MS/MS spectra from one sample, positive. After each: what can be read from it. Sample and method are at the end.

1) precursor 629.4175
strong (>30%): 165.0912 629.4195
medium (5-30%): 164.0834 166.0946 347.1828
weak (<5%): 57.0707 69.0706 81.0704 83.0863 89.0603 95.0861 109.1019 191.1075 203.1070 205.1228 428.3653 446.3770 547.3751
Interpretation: Low-mass fragments fit 89.0603 C4H9O2+, 81.0704 C6H9+. Formula: undetermined. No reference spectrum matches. RT = 8.3 min

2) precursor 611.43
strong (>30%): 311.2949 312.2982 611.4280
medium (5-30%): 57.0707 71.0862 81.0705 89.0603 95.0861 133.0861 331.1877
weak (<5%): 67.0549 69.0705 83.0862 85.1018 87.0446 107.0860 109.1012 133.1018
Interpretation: Low-mass fragments fit 133.0861 C6H13O3+, 95.0861 C7H11+, 89.0603 C4H9O2+, 81.0705 C6H9+, 71.0862 C5H11+. Formula: undetermined. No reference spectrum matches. RT = 8.4 min

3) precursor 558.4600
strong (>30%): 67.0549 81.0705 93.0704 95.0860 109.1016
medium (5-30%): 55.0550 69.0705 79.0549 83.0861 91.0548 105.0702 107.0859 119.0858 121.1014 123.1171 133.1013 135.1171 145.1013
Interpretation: The ion is C36H61O4+. The selected precursor is its M+1 isotope peak. (p = 0.95). RT = 8.4 min

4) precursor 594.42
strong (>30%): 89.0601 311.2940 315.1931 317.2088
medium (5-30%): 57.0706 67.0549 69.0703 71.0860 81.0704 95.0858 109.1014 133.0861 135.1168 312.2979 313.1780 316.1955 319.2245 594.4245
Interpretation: Low-mass fragments fit 135.1168 C10H15+, 109.1014 C8H13+, 95.0858 C7H11+, 89.0601 C4H9O2+, 81.0704 C6H9+, 71.0860 C5H11+, 69.0703 C5H9+, 57.0706 C4H9+. Formula: undetermined. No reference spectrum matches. RT = 8.4 min

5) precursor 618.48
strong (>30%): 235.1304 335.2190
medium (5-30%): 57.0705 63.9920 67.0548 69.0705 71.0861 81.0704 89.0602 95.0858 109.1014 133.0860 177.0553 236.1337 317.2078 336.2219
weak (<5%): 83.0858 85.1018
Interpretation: Low-mass fragments fit 133.0860 C6H13O3+, 109.1014 C8H13+, 95.0858 C7H11+, 89.0602 C4H9O2+, 81.0704 C6H9+, 71.0861 C5H11+, 67.0548 C5H7+, 57.0705 C4H9+. Formula: undetermined. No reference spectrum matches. RT = 8.5 min

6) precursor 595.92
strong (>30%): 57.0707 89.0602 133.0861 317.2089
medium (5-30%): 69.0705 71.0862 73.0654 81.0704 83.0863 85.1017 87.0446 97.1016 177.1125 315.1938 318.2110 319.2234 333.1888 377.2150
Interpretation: Low-mass fragments fit 133.0861 C6H13O3+, 97.1016 C7H13+, 89.0602 C4H9O2+, 85.1017 C6H13+, 83.0863 C6H11+, 73.0654 C4H9O+, 71.0862 C5H11+, 69.0705 C5H9+. Formula: undetermined. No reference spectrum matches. RT = 8.5 min

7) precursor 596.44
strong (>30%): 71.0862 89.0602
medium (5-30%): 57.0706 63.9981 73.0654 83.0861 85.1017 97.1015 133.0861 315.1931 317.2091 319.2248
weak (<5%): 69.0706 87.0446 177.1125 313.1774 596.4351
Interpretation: Low-mass fragments fit 133.0861 C6H13O3+, 97.1015 C7H13+, 89.0602 C4H9O2+, 85.1017 C6H13+, 83.0861 C6H11+, 73.0654 C4H9O+, 71.0862 C5H11+. Formula: undetermined. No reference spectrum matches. RT = 8.7 min

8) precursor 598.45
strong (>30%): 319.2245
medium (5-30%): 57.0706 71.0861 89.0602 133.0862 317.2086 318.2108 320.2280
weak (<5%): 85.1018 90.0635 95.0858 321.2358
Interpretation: Low-mass fragments fit 133.0862 C6H13O3+, 89.0602 C4H9O2+, 71.0861 C5H11+. Formula: undetermined. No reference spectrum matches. RT = 8.7 min

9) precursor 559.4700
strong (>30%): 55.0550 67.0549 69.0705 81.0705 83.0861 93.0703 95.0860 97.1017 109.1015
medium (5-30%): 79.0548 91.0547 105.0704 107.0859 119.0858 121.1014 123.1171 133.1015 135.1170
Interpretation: Low-mass fragments fit 109.1015 C8H13+, 97.1017 C7H13+, 95.0860 C7H11+, 93.0703 C7H9+, 83.0861 C6H11+, 81.0705 C6H9+, 69.0705 C5H9+, 67.0549 C5H7+. Formula: undetermined. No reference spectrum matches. RT = 8.7 min

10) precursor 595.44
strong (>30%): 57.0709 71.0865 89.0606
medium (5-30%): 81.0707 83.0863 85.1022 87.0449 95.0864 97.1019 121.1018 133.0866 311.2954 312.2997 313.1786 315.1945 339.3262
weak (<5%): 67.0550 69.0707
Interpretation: Low-mass fragments fit 133.0866 C6H13O3+, 121.1018 C9H13+, 97.1019 C7H13+. Formula: undetermined. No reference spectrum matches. RT = 8.8 min

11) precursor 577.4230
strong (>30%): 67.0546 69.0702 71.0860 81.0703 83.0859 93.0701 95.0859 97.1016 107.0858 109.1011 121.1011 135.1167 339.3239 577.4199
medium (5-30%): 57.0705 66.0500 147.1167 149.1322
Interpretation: Low-mass fragments fit 135.1167 C10H15+, 121.1011 C9H13+, 109.1011 C8H13+, 107.0858 C8H11+, 95.0859 C7H11+, 93.0701 C7H9+, 81.0703 C6H9+, 67.0546 C5H7+. Formula: undetermined. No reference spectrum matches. RT = 8.8 min

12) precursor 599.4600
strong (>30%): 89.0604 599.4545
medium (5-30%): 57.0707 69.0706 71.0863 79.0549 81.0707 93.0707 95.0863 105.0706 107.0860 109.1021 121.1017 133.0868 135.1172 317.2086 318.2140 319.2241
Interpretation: Low-mass fragments fit 135.1172 C10H15+, 121.1017 C9H13+, 107.0860 C8H11+, 105.0706 C8H9+, 95.0863 C7H11+, 89.0604 C4H9O2+, 79.0549 C6H7+. Formula: undetermined. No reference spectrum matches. RT = 8.8 min

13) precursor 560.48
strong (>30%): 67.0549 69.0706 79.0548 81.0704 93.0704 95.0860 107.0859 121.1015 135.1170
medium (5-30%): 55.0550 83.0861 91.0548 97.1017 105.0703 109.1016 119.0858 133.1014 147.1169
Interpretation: Low-mass fragments fit 135.1170 C10H15+, 121.1015 C9H13+, 107.0859 C8H11+, 95.0860 C7H11+, 93.0704 C7H9+, 81.0704 C6H9+, 79.0548 C6H7+, 67.0549 C5H7+. Formula: undetermined. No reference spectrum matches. RT = 8.8 min

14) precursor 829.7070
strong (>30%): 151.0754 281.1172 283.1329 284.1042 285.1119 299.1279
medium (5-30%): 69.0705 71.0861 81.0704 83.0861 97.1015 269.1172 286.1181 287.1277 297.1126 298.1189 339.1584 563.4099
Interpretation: Low-mass fragments fit 97.1015 C7H13+, 83.0861 C6H11+, 81.0704 C6H9+, 71.0861 C5H11+, 69.0705 C5H9+. Formula: undetermined. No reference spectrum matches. RT = 8.9 min

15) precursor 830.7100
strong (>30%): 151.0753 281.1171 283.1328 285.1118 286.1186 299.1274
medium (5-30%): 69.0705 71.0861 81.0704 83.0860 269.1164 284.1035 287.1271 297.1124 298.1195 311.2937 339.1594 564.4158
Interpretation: Low-mass fragments fit 83.0860 C6H11+, 81.0704 C6H9+, 71.0861 C5H11+, 69.0705 C5H9+. Formula: undetermined. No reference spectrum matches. RT = 8.9 min

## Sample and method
Source: Euphorbiaceae
Mass spectrometer: Q-Exactive Plus
Study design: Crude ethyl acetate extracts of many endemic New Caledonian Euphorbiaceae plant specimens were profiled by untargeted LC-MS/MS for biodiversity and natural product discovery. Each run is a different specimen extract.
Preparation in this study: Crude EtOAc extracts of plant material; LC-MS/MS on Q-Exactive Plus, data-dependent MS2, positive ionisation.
Run details: extract: ethyl acetate; material: plant crude extract; method: Q-Exactive Plus, ddMS2, positive mode; setting: New Caledonia
Dataset: New Caledonian Euphorbiaceae part2
